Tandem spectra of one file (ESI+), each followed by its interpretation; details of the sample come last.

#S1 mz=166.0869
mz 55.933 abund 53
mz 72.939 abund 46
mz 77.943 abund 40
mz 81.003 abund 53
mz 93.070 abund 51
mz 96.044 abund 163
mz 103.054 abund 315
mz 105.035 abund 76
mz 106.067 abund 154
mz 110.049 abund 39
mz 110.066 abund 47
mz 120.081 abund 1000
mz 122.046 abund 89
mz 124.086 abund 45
C9H12NO2+; most likely C9H11NO2 as [M+H]+. No structure assigned. (p = 0.90).
Ranked candidates: 9% Cinnamic acid, O=C(O)C=Cc1ccccc1 as [M+NH4]+ | 5% Phenylalanine, NC(Cc1ccccc1)C(=O)O as [M+H]+ | 86% not listed
Fragment ions: 93.070 = C7H9+ (C2H3NO2 lost) | 96.044 = C5H6NO+ (C4H6O lost) | 103.054 = C8H7+ (CH5NO2 lost) | 120.081 = C8H10N+ (CH2O2 lost)

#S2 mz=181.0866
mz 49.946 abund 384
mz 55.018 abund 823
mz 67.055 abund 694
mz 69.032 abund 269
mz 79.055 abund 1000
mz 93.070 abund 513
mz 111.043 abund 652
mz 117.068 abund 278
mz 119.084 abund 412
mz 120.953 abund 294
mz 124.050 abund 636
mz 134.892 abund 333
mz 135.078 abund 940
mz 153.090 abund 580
Composition C10H13O3+; not identified further.

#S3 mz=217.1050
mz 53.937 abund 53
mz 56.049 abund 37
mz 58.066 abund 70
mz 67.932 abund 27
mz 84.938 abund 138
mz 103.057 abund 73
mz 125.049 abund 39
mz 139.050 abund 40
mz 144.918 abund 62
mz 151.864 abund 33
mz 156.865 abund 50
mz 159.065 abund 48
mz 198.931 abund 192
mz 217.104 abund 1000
Small ions: 56.049 C3H6N+.

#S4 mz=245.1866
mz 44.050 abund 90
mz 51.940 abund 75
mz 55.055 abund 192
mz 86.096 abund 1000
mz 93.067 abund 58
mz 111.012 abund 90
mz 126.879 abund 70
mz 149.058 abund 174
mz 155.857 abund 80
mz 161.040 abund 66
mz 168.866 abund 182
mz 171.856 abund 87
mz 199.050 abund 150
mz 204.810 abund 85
C12H25N2O3+; most likely C12H24N2O3 as [M+H]+. No structure assigned. (p = 0.84).
Ranked candidates for C12H24N2O3 [M+H]+: 28% Leucylleucine, CC(C)CC(N)C(=O)NC(CC(C)C)C(=O)O | 4% H-Leu-Ile-OH, CCC(C)C(NC(=O)C(N)CC(C)C)C(=O)O | 68% not listed
Fragment ions: 44.050 = C2H6N+ | 86.096 = C5H12N+ (C7H13NO3 lost)

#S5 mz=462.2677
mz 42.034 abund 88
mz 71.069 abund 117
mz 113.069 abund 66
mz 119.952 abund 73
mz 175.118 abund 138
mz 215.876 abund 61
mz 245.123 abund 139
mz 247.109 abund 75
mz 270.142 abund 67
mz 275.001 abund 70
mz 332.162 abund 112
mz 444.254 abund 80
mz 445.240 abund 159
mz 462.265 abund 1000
Mass differences fit NH3 to 445.240. Small ions: 42.034 C2H4N+.

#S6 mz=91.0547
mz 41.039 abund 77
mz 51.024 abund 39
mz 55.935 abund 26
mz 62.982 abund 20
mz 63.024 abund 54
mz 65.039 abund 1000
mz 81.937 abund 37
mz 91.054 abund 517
Ion formula probably C7H7+. This spectrum alone may not be enough to confirm it. (p = 0.83).
Fragment ions: 41.039 = C3H5+ (C4H2 lost) | 63.024 = C5H3+ (C2H4 lost) | 65.039 = C5H5+ (C2H2 lost) | 91.054 = precursor

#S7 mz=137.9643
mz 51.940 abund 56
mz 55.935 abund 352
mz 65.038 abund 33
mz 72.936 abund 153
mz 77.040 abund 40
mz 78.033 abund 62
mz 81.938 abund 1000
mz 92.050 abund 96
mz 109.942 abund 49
Likely inorganic or metal-containing ion. (p = 0.80).

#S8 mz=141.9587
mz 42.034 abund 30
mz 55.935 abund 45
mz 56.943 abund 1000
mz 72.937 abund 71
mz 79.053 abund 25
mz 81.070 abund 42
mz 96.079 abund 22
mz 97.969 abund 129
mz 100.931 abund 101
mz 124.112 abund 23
Likely inorganic or metal-containing ion. (p = 0.80).

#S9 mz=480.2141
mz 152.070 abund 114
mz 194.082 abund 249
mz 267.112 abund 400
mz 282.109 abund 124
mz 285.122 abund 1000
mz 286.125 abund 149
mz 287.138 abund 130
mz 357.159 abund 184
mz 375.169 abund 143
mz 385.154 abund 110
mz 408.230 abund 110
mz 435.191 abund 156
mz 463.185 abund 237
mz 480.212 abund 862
C26H30N3O6+; most likely C26H29N3O6 as [M+H]+. No structure assigned. Class: Tetrapyrroles and derivatives. (p = 0.90).
Ranked candidates for C26H29N3O6 [M+H]+: 11% C=CC1=C(C)C(=Cc2[nH]c(Cc3[nH]c(C=O)c(C)c3CCC(=O)O)c(CCC(=O)O)c2C)NC1=O | 9% C=CC1=C(C)C(=O)NC1=Cc1[nH]c(Cc2[nH]c(C=O)c(C)c2CCC(=O)O)c(CCC(=O)O)c1C | 80% not listed
Fragment ions: 152.070 = C8H10NO2+ | 194.082 = C10H12NO3+ | 267.112 = C16H15N2O2+ | 285.122 = C16H17N2O3+ (C10H13NO3 lost) | 287.138 = C16H19N2O3+ (C10H11NO3 lost) | 357.159 = C23H21N2O2+ (C3H9NO4 lost) | 375.169 = C23H23N2O3+ (C3H7NO3 lost) | 385.154 = C24H21N2O3+ (C2H9NO3 lost) | 435.191 = C25H27N2O5+ (CH3NO lost) | 463.185 = C26H27N2O6+ (NH3 lost) | 480.212 = precursor

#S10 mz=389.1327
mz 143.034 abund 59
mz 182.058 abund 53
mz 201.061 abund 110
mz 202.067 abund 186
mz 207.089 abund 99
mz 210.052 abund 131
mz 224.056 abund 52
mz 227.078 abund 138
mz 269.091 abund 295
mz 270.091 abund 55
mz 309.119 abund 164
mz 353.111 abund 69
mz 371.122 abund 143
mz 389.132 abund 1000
C17H22N2NaO7+; most likely C17H22N2O7 as [M+Na]+. No structure assigned. (p = 0.96).
Ranked candidates for C17H22N2O7 [M+Na]+: 12% O=CC(NC(Cc1c[nH]c2ccccc12)C(=O)O)C(O)C(O)C(O)CO (in silico) | 10% O=C(O)C(CC1=C2C=CC=CC2N=C1)NCC1(O)OCC(O)C(O)C1O | 3% O=C(O)C(Cc1c[nH]c2ccccc12)NCC(=O)C(O)C(O)C(O)CO | 75% not listed
Fragment ions: 143.034 = C6H7O4+ | 182.058 = C10H9NNaO+ | 207.089 = C12H12N2Na+ (C5H10O7 lost) | 210.052 = C11H9NNaO2+ (C6H13NO5 lost) | 224.056 = C10H10NO5+ (C7H12NNaO2 lost) | 227.078 = C11H12N2NaO2+ (C6H10O5 lost) | 371.122 = C17H20N2NaO6+ (H2O lost) | 389.132 = precursor

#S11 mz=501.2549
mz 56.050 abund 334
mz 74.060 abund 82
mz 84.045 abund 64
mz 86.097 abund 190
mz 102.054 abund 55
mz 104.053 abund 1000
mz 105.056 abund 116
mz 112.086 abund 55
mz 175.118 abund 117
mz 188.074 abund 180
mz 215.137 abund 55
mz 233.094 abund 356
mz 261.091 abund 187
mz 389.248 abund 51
Small ions: 86.097 C5H12N+, 74.060 C3H8NO+, 56.050 C3H6N+.

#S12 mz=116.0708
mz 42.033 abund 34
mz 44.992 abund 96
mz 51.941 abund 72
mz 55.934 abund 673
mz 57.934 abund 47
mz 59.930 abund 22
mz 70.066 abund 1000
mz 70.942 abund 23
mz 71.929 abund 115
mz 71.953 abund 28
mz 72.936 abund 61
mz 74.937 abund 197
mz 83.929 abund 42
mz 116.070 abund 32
Likely Proline, O=C(O)C1CCCN1 (C5H9NO2, [M+H]+). (p = 0.80).
Ranked candidates for C5H9NO2 [M+H]+: 80% Proline, O=C(O)C1CCCN1 | 20% not listed
Fragment ions: 70.066 = C4H8N+ pyrrolinium (proline/pyrrolidine immonium) | 116.070 = precursor

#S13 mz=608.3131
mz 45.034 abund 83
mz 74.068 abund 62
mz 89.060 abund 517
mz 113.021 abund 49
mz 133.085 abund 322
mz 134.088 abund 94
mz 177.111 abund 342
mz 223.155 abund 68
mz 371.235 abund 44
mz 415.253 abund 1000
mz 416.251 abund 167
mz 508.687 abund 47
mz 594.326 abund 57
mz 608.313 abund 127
Small ions: 89.060 C4H9O2+, 45.034 C2H5O+.

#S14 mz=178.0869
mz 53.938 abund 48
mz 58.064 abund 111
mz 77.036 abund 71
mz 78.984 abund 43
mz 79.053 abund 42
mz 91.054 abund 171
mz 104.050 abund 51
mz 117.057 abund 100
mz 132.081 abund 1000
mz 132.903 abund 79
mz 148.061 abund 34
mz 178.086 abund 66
C10H12NO2+; most likely C10H11NO2 as [M+H]+. No structure assigned. (p = 0.90).
Ranked candidates for C10H11NO2 [M+H]+: 11% 1,2,3,4-Tetrahydroisoquinoline-3-carboxylic acid, O=C(O)C1Cc2ccccc2CN1 | 3% O=C(O)C1NCCc2ccccc21 | 86% not listed
Fragment ions: 58.064 = C3H8N+ (C7H4O2 lost) | 91.054 = C7H7+ (C3H5NO2 lost) | 104.050 = C7H6N+ (C3H6O2 lost) | 132.081 = C9H10N+ (CH2O2 lost) | 178.086 = precursor

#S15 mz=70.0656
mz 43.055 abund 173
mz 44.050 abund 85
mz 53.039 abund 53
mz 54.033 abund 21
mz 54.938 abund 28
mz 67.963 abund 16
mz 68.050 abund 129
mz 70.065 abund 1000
C4H8N+; most likely C4H7N as [M+H]+. No structure assigned. (p = 0.76).
Ranked candidates for C4H7N [M+H]+: 21% 1-Pyrroline, C1=NCCC1 | 79% not listed
Fragment ions: 43.055 = C3H7+ (HCN lost) | 44.050 = C2H6N+ (C2H2 lost) | 53.039 = C4H5+ (NH3 lost) | 54.033 = C3H4N+ (CH4 lost) | 70.065 = precursor

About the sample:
Source: Homo sapiens
Instrument: 6545 Q-TOF LC/MS
Dose: 10 uL injection
Study: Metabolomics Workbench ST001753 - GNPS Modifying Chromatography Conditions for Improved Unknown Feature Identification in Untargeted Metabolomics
Keywords: GNPS
